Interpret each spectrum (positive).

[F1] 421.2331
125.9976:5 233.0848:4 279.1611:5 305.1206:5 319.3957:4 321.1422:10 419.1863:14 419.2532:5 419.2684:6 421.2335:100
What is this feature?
Best ion formula, uncertain: C18H39NaO7P+. Eluted at 314 s.

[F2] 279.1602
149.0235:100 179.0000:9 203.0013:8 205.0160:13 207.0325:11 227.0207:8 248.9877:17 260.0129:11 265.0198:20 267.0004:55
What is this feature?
Likely formula C16H22O4 ([M+H]+, ion C16H23O4+). Some main peaks are unassigned, so the spectrum may be mixed. Eluted at 323 s.

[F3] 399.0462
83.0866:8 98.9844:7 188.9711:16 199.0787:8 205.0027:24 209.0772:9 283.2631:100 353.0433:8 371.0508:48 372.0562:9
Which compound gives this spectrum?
Losses from the precursor: CO to 371.0508. Fragments with one fitting formula: 83.0866 C6H11+. No formula scored well. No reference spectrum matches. Eluted at 312 s.

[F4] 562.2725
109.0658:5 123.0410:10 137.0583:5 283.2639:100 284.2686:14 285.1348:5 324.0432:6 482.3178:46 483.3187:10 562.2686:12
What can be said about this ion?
Losses from the precursor: SO3 to 482.3178. Fragments with one fitting formula: 109.0658 C7H9O+. No formula scored well. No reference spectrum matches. Eluted at 319 s.

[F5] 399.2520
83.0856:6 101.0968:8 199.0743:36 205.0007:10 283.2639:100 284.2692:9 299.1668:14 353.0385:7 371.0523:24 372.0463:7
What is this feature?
Best ion formula, uncertain: C18H40O7P+. Some main peaks are unassigned, so the spectrum may be mixed. Eluted at 313 s.

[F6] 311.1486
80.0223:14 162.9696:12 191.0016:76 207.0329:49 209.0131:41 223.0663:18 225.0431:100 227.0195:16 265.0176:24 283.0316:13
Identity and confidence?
No formula scored well. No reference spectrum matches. Eluted at 316 s.

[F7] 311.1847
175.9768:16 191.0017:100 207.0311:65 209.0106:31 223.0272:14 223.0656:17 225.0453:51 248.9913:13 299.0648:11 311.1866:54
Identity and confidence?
Best ion formula, uncertain: C17H27O5+. Another ion of the same compound would help confirm this. Some main peaks are unassigned, so the spectrum may be mixed. Eluted at 319 s.

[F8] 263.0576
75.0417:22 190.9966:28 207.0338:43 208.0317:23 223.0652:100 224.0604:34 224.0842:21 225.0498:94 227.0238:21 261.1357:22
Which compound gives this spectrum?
Reads as siloxane background ion. This scan alone may not settle the call. Eluted at 317 s.

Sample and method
Source: Paraeggerthella hongkongensis
Instrument: maXis
Study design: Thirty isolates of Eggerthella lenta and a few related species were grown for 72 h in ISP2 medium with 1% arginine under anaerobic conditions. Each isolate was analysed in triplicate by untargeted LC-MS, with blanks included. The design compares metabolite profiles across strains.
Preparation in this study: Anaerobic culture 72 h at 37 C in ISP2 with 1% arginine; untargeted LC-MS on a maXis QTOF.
Run details: medium: ISP2 with 1% arginine; setting: anaerobic, 37 C; time: 72 h; strain: RC22A; method: maXis
Dataset: UCSF E lenta cultures of 30 isolates
Tags: culture
